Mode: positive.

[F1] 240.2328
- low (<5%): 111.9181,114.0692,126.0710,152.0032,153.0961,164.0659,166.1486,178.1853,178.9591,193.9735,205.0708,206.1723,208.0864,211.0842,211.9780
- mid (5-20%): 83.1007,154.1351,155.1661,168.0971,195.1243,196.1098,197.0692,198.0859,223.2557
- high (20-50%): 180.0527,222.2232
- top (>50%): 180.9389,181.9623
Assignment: Best ion formula, uncertain: C15H30NO+. Much of the strong signal is not assigned to this ion. Retention time: 86.0 min.

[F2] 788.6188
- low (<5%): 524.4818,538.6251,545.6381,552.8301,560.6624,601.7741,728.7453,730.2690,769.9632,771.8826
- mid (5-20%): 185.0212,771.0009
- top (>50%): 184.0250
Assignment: Best ion formula, uncertain: C44H87NO8P+. Retention time: 86.0 min.
Annotated peaks: 184.0250 = C7H6NO5+ | 185.0212 = C4H10O6P+

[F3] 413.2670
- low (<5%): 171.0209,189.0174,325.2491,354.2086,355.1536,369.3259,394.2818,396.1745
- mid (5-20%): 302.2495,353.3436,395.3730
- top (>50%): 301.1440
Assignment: Best ion formula, uncertain: C24H38NaO4+. Retention time: 86.1 min.

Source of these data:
Sample origin: Homo sapiens
MS platform: LTQ Orbitrap Velos
Sample: method: lipidomics LC-MS/MS, positive mode, HSS T3, LTQ Orbitrap Velos; time: 12 h; material: primary lung fibroblasts; treatment: icMERS-CoV infection
Study: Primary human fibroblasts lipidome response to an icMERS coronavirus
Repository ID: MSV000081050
